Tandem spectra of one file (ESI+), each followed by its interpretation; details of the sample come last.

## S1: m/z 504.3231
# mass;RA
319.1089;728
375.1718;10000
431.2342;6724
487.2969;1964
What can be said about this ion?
Tentative composition C29H47NO4P+. Confidence 0.59. Eluted at 2.7 min.
Chance of each structure for C29H43O4P [M+NH4]+: CC(C)(C)c1cc2c(c(C(C)(C)C)c1)OP(=O)(O)Oc1c(cc(C(C)(C)C)cc1C(C)(C)C)C2: 0.47 | none of these: 0.53
Peak assignments: 319.1089 C17H20O4P+ | 375.1718 C21H28O4P+ | 431.2342 C25H36O4P+ (loss of C4H11N) | 487.2969 C29H44O4P+ (loss of NH3)

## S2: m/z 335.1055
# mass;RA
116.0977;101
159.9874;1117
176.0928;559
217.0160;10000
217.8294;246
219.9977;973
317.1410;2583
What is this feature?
Tentative composition C16H19N2O4S+. This scan alone may not settle the call. Some main peaks are unassigned, so the spectrum may be mixed. Eluted at 2.8 min.

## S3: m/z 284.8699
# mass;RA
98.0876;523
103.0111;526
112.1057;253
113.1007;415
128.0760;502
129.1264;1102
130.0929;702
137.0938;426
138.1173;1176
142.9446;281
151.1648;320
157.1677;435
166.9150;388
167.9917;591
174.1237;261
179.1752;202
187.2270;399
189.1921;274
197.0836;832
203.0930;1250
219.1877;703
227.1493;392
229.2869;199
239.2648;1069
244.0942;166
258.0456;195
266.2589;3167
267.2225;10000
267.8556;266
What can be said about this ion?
Reads as inorganic or metal-containing ion. This scan alone may not settle the call. Confidence 0.78. Eluted at 2.3 min.

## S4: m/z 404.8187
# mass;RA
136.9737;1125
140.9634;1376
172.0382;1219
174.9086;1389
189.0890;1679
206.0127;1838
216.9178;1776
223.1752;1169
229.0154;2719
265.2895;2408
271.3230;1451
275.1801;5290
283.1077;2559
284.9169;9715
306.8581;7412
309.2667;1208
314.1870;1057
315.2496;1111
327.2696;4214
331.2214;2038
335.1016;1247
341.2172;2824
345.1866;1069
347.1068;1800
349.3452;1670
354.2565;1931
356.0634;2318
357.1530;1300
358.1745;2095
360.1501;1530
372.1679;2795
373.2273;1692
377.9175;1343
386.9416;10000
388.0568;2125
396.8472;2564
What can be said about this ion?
Reads as inorganic or metal-containing ion. This scan alone may not settle the call. Confidence 0.78. Eluted at 2.7 min.

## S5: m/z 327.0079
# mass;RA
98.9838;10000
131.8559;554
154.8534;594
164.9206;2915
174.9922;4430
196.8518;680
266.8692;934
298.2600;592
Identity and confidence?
Tentative composition C9H19Cl3O4P+. Confidence 0.57. Eluted at 2.6 min.
Chance of each structure for C9H18Cl3O4P [M+H]+: Tris(1-chloro-2-propyl)phosphate, CC(CCl)OP(=O)(OC(C)CCl)OC(C)CCl: 0.20 | none of these: 0.80

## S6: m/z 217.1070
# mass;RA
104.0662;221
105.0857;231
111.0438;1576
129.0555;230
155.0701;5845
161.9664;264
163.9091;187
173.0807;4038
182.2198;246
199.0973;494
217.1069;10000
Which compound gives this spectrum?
Candidate ion formulas, none certain: C10H17O5+ (61% of fragment height). If right, neutral C10H16O5, [M+H]+. If C10H17O5+: fragment formulas: 199.0973 C10H15O4+, 173.0807 C8H13O4+, 155.0701 C8H11O3+, 111.0438 C6H7O2+. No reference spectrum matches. Eluted at 2.3 min.

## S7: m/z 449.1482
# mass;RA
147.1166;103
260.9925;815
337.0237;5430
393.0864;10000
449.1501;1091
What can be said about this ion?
Tentative composition C19H31O8P2+. This scan alone may not settle the call. Confidence 0.71. Eluted at 2.8 min.
Chance of each structure for C19H30O8P2 [M+H]+: CC(C)(C)c1ccc(OP2(=O)OCC3(COP(=O)(O)OC3)CO2)c(C(C)(C)C)c1: 0.32 | none of these: 0.68
Peak assignments: 260.9925 C5H11O8P2+ | 337.0237 C11H15O8P2+ | 393.0864 C15H23O8P2+ (loss of C4H8) | 449.1501 C19H31O8P2+ precursor

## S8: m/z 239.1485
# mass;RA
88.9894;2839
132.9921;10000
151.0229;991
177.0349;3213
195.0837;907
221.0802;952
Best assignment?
Composition C10H23O6+; not identified further. This scan alone may not settle the call. Some main peaks are unassigned, so the spectrum may be mixed. Eluted at 3.0 min.

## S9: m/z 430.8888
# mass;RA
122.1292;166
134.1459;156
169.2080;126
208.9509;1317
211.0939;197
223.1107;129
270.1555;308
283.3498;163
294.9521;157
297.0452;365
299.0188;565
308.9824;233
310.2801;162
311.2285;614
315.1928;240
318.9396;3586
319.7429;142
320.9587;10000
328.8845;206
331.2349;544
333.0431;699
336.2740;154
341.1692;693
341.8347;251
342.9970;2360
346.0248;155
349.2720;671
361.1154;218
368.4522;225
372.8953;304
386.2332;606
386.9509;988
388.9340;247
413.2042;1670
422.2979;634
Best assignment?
Reads as inorganic or metal-containing ion. This scan alone may not settle the call. Confidence 0.78. Eluted at 2.5 min.

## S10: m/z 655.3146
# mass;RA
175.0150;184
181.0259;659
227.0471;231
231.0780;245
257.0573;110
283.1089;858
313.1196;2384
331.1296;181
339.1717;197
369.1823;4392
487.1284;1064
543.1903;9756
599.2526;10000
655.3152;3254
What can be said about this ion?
Neutral losses: C4H8 to 599.2526. Candidate ion formulas, none certain: C33H53O9P2+ (100% of fragment height); C38H49NaO6P+ (100% of fragment height). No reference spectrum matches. Eluted at 3.0 min.

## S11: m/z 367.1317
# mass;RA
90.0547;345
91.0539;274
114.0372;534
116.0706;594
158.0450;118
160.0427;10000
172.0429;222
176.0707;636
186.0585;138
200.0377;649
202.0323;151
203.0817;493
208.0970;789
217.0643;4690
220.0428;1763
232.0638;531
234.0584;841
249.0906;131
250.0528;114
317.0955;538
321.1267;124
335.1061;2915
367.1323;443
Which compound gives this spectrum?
Likely COC(=O)C(NC(=O)Cc1ccccc1)C1NC(C(=O)O)C(C)(C)S1 (C17H22N2O5S, [M+H]+). Likely class: Carboxylic acids and derivatives. Confidence 0.72. Eluted at 2.7 min.
Chance of each structure for C17H22N2O5S [M+H]+: COC(=O)C(NC(=O)Cc1ccccc1)C1NC(C(=O)O)C(C)(C)S1: 0.72 | none of these: 0.28
Peak assignments: 114.0372 C5H8NS+ | 116.0706 C5H10NO2+ | 160.0427 C6H10NO2S+ from *C1NC(C(=O)O)C(C)(C)S1 | 176.0707 C10H10NO2+ | 200.0377 C8H10NO3S+ | 203.0817 C11H11N2O2+ | 208.0970 C11H14NO3+ from *C(NC(=O)Cc1ccccc1)C(=O)OC | 220.0428 C11H10NO2S+ | 232.0638 C9H14NO4S+ from *C(C(=O)OC)C1NC(C(=O)O)C(C)(C)S1 | 234.0584 C12H12NO2S+ | 317.0955 C16H17N2O3S+ (loss of CH6O2) | 335.1061 C16H19N2O4S+ (loss of CH4O) | 367.1323 C17H23N2O5S+ precursor

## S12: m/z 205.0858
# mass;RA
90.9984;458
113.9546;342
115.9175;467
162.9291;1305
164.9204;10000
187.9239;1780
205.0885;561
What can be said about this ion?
Reads as inorganic or metal-containing ion. Confidence 0.80. Eluted at 2.4 min.

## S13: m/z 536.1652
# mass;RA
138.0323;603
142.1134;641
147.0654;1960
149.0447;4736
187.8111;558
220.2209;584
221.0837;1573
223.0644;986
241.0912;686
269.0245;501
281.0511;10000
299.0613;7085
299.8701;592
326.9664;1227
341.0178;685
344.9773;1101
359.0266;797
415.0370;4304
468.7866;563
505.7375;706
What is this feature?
By mass alone: 149.0447 C5H9O5+, 147.0654 C6H11O4+. No formula scored well. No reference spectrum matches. Eluted at 2.4 min.

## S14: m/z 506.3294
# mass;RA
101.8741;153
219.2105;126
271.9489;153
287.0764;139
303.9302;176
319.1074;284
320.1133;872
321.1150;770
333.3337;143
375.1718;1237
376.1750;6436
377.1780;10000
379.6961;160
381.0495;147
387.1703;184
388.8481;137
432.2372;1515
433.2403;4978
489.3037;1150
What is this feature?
Tentative composition C29H47NO4P+. What was isolated is the M+2 isotope of that ion. Eluted at 2.8 min.

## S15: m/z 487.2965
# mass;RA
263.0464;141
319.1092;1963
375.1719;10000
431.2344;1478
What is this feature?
[M+H]+ of C29H43O4P; best candidate, uncertain: CC(C)(C)c1cc2c(c(C(C)(C)C)c1)OP(=O)(O)Oc1c(cc(C(C)(C)C)cc1C(C)(C)C)C2. Likely class: Organic phosphoric acids and derivatives. Confidence 0.54. Eluted at 2.7 min.
Chance of each structure for C29H43O4P [M+H]+: CC(C)(C)c1cc2c(c(C(C)(C)C)c1)OP(=O)(O)Oc1c(cc(C(C)(C)C)cc1C(C)(C)C)C2: 0.54 | CC(C)(C)c1ccc2c(C(C)(C)C)c1Cc1c(C(C)(C)C)ccc(c1C(C)(C)C)OP(=O)(O)O2: 0.04 | COP1(=O)Oc2c(cc(C(C)(C)C)cc2C(C)(C)C)-c2cc(C(C)(C)C)cc(C(C)(C)C)c2O1: 0.04 | CC(C)(C)c1cc2c(c(C(C)(C)C)c1)Cc1c(cc(C(C)(C)C)cc1C(C)(C)C)OP(=O)(O)O2: 0.04 | none of these: 0.34
Peak assignments: 319.1092 C17H20O4P+ | 375.1719 C21H28O4P+ | 431.2344 C25H36O4P+ (loss of C4H8)

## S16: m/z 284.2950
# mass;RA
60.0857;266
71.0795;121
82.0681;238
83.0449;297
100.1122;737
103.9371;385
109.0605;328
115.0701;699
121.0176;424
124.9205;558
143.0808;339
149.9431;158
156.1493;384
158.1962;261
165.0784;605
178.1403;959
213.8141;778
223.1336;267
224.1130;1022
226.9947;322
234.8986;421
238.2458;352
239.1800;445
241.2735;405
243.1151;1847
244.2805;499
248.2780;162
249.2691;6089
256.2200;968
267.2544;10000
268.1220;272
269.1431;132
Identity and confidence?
Tentative composition C18H38NO+. Eluted at 2.4 min.

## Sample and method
Source: Homo sapiens
Acquired on: LTQ Orbitrap Velos
Study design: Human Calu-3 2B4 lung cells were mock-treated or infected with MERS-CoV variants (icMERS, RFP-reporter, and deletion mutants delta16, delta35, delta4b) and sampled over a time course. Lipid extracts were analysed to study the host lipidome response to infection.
Method: lipidomics, positive mode
Time: 18 hours
Treatment: MERS-CoV delta4b mutant infection
Material: Calu-3 2B4 cells
Data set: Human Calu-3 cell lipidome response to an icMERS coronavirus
